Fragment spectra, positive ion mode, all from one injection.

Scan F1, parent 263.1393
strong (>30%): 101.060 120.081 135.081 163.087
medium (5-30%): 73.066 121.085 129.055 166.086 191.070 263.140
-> Ion formula probably C14H19N2O3+. This ion alone may not settle the call. tR 5.2 min.
Assigned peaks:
73.066 C4H9O+
101.060 C5H9O2+
120.081 C8H10N+
129.055 C6H9O3+
135.081 C9H11O+
163.087 C9H11N2O+
166.086 C9H12NO2+ (loss of C5H7NO)
263.140 C14H19N2O3+ (precursor)

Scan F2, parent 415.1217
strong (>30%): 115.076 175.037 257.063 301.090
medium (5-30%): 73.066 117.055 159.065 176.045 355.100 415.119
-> Fragments with one fitting formula: 117.055 C5H9O3+, 115.076 C6H11O2+, 73.066 C4H9O+. Tentative formulas, best first: C16H24NaO11+ 0.26. tR 5.5 min.

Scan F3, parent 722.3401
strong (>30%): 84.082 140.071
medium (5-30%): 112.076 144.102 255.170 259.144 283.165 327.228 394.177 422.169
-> Fragments with one fitting formula: 112.076 C6H10NO+, 84.082 C5H10N+. Possible markers: 84.082 (lysine or pipecolate immonium). tR 5.0 min.

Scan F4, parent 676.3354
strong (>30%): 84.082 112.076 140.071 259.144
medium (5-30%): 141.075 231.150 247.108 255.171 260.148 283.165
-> Fragments with one fitting formula: 112.076 C6H10NO+, 84.082 C5H10N+. Possible markers: 84.082 (lysine or pipecolate immonium). tR 5.5 min.

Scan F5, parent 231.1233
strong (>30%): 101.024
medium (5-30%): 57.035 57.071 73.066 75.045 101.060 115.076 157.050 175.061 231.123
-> Ion formula probably C11H19O5+. A better scan would help confirm this. tR 5.3 min.
Assigned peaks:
57.035 C3H5O+
57.071 C4H9+
73.066 C4H9O+
75.045 C3H7O2+
101.024 C4H5O3+
101.060 C5H9O2+
115.076 C6H11O2+
157.050 C7H9O4+ (loss of C4H10O)
175.061 C7H11O5+ (loss of C4H8)
231.123 C11H19O5+ (precursor)

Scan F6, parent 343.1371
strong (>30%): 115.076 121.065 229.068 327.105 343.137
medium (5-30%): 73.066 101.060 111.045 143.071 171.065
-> Fragments with one fitting formula: 121.065 C8H9O+, 115.076 C6H11O2+, 111.045 C6H7O2+, 101.060 C5H9O2+, 73.066 C4H9O+. Tentative formulas, best first: C14H24NaO8+ 0.11. tR 5.1 min.

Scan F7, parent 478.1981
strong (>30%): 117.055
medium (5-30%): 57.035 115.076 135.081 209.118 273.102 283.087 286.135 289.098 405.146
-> Fragments with one fitting formula: 117.055 C5H9O3+, 115.076 C6H11O2+. tR 4.8 min.

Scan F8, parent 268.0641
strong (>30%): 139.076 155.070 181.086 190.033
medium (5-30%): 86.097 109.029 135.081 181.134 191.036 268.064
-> Tentative formulas, best first: C12H14NO4S+ 0.65. The first would be C12H13NO4S as [M+H]+. Under C12H14NO4S+: peaks explained: 190.033 C10H8NOS+, 181.086 C10H13O3+, 155.070 C8H11O3+, 139.076 C8H11O2+, 135.081 C9H11O+, 109.029 C6H5O2+. tR 5.1 min.

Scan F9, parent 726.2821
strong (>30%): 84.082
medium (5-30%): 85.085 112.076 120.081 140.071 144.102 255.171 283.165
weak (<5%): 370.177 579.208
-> Fragments with one fitting formula: 120.081 C8H10N+, 112.076 C6H10NO+, 84.082 C5H10N+. Possible markers: 84.082 (lysine or pipecolate immonium). tR 5.6 min.

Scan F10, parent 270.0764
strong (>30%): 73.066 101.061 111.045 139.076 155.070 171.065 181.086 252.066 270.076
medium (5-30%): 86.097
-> Tentative formulas, best first: C15H12NO4+ 0.89. The first would be C15H11NO4 as [M+H]+. Under C15H12NO4+: fragments: 252.066 C15H10NO3+, 111.045 C6H7O2+. tR 5.5 min.

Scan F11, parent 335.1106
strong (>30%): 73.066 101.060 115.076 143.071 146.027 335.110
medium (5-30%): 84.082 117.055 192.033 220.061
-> Fragments with one fitting formula: 117.055 C5H9O3+, 101.060 C5H9O2+, 84.082 C5H10N+, 73.066 C4H9O+. Possible markers: 84.082 (lysine or pipecolate immonium). tR 5.3 min.

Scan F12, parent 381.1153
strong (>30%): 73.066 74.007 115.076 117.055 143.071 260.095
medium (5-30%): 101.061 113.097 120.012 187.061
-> Fragments with one fitting formula: 117.055 C5H9O3+, 115.076 C6H11O2+, 113.097 C7H13O+, 101.061 C5H9O2+, 73.066 C4H9O+. Tentative formulas, best first: C14H25N2O6S2+ 0.14. tR 5.4 min.

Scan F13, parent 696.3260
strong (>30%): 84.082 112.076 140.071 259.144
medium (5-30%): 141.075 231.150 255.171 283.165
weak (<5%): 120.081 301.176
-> Fragments with one fitting formula: 112.076 C6H10NO+, 84.082 C5H10N+. Possible markers: 84.082 (lysine or pipecolate immonium). tR 5.2 min.

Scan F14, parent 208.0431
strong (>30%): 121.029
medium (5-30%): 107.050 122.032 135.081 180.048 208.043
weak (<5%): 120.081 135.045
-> Precursor loses CO to 180.048. Tentative formulas, best first: C10H10NO2S+ 0.81. Under C10H10NO2S+: main product ions: 180.048 C9H10NOS+, 135.045 C8H7O2+, 121.029 C7H5O2+, 120.081 C8H10N+, 107.050 C7H7O+. tR 5.3 min.

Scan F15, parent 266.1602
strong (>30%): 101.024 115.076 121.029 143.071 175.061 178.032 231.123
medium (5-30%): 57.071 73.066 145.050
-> Fragments with one fitting formula: 73.066 C4H9O+. tR 5.2 min.

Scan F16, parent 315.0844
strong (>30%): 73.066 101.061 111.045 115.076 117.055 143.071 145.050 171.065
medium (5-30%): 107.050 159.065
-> Fragments with one fitting formula: 117.055 C5H9O3+, 115.076 C6H11O2+, 111.045 C6H7O2+, 107.050 C7H7O+, 101.061 C5H9O2+, 73.066 C4H9O+. tR 5.5 min.

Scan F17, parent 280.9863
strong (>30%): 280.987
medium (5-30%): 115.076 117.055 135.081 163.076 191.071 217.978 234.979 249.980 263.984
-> No confident match or formula. tR 5.1 min.

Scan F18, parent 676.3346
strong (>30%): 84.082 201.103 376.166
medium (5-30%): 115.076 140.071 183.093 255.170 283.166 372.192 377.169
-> Fragments with one fitting formula: 115.076 C6H11O2+, 84.082 C5H10N+. Possible markers: 84.082 (lysine or pipecolate immonium). tR 5.1 min.

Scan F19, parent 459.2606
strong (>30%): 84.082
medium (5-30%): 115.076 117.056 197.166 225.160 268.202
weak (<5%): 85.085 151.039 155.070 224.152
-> Fragments with one fitting formula: 117.056 C5H9O3+, 115.076 C6H11O2+, 84.082 C5H10N+. Possible markers: 84.082 (lysine or pipecolate immonium). tR 5.5 min.

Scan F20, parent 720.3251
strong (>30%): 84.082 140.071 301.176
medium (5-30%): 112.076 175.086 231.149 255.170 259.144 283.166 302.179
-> Fragments with one fitting formula: 84.082 C5H10N+. Possible markers: 84.082 (lysine or pipecolate immonium). tR 5.4 min.

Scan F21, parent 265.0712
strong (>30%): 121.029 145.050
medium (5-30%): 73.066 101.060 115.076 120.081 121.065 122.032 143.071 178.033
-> Fragments with one fitting formula: 101.060 C5H9O2+, 73.066 C4H9O+. tR 5.3 min.

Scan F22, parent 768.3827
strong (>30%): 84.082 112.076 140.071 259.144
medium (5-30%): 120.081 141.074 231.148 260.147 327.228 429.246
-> Fragments with one fitting formula: 120.081 C8H10N+, 112.076 C6H10NO+, 84.082 C5H10N+. Possible markers: 84.082 (lysine or pipecolate immonium). tR 5.5 min.

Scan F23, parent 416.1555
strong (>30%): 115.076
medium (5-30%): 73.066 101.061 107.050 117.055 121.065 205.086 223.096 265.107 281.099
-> Fragments with one fitting formula: 117.055 C5H9O3+, 107.050 C7H7O+, 101.061 C5H9O2+, 73.066 C4H9O+. tR 5.2 min.

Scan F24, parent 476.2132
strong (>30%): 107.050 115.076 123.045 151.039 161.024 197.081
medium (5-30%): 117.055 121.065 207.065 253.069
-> Ion formula probably C21H34NO11+. tR 5.4 min.
Assigned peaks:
107.050 C7H7O+
115.076 C6H11O2+
117.055 C5H9O3+
121.065 C8H9O+
123.045 C7H7O2+
151.039 C8H7O3+
161.024 C9H5O3+
197.081 C10H13O4+
207.065 C11H11O4+

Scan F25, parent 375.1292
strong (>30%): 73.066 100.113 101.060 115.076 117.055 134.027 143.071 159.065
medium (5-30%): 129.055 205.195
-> Fragments with one fitting formula: 117.055 C5H9O3+, 101.060 C5H9O2+, 100.113 C6H14N+, 73.066 C4H9O+. tR 5.5 min.

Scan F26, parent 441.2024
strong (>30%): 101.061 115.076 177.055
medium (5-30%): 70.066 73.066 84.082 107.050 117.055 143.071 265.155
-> Likely Diferuloyl putrescine, COc1cc(C=CC(=O)NCCCCNC(=O)C=Cc2ccc(O)c(OC)c2)ccc1O or a close isomer (C24H28N2O6, [M+H]+). Class: Cinnamic acids and derivatives. tR 5.4 min.
Chance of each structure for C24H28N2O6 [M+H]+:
32% Diferuloyl putrescine, COc1cc(C=CC(=O)NCCCCNC(=O)C=Cc2ccc(O)c(OC)c2)ccc1O
3% COc1cc(C=CC(=O)N(CCCCN)C(=O)C=Cc2ccc(O)c(OC)c2)ccc1O
65% other
Assigned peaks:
70.066 C4H8N+
73.066 C4H9O+
84.082 C5H10N+
101.061 C5H9O2+
107.050 C7H7O+
115.076 C6H11O2+
117.055 C5H9O3+
177.055 C10H9O3+
265.155 C14H21N2O3+

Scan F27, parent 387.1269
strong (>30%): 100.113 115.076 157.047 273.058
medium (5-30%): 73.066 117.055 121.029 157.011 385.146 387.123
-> Fragments with one fitting formula: 117.055 C5H9O3+, 115.076 C6H11O2+, 100.113 C6H14N+, 73.066 C4H9O+. tR 4.9 min.

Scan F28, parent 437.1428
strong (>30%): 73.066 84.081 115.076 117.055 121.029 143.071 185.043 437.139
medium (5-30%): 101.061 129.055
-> Fragments with one fitting formula: 129.055 C6H9O3+, 117.055 C5H9O3+, 101.061 C5H9O2+, 84.081 C5H10N+, 73.066 C4H9O+. Possible markers: 84.081 (lysine or pipecolate immonium). Tentative formulas, best first: C15H26N4O9P+ 0.16. tR 5.2 min.

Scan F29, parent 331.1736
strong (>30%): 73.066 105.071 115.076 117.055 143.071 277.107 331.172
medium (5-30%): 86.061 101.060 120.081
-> Fragments with one fitting formula: 120.081 C8H10N+, 117.055 C5H9O3+, 115.076 C6H11O2+, 105.071 C8H9+, 101.060 C5H9O2+, 86.061 C4H8NO+, 73.066 C4H9O+. Possible markers: 120.081 (phenylalanine immonium). tR 5.0 min.

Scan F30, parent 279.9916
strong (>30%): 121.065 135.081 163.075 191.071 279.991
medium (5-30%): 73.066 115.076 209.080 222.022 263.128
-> Fragments with one fitting formula: 73.066 C4H9O+. tR 5.3 min.

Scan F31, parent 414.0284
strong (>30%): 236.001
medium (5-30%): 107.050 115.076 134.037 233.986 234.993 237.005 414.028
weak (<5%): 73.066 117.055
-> Fragments with one fitting formula: 115.076 C6H11O2+, 107.050 C7H7O+. Tentative formulas, best first: C15H12NO13+ 0.14; C19H12NO8S+ 0.13. tR 5.1 min.

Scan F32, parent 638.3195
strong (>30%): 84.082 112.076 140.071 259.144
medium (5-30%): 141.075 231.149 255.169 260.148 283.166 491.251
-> Fragments with one fitting formula: 84.082 C5H10N+. Possible markers: 84.082 (lysine or pipecolate immonium). tR 5.2 min.

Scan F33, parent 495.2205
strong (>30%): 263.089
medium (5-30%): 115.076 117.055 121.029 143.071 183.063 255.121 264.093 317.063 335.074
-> Fragments with one fitting formula: 117.055 C5H9O3+, 115.076 C6H11O2+. tR 5.0 min.

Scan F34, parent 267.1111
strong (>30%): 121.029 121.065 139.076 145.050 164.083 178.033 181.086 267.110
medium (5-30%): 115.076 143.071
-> Ion formula probably C14H16N2NaO2+. This ion alone may not settle the call. tR 5.3 min.
Assigned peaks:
115.076 C6H11O2+
121.029 C7H5O2+
121.065 C8H9O+
139.076 C8H11O2+
145.050 C7H8NNaO+•
164.083 C10H12O2+•
181.086 C11H12NNa+•
267.110 C14H16N2NaO2+ (precursor)

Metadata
Source: Fusarium fujikuroi
Acquired on: Q Exactive
Treatment: unconditioned medium control
Medium: high-nitrogen ICI medium (60 mM NH4NO3)
Material: culture extract
Title: Fusarium
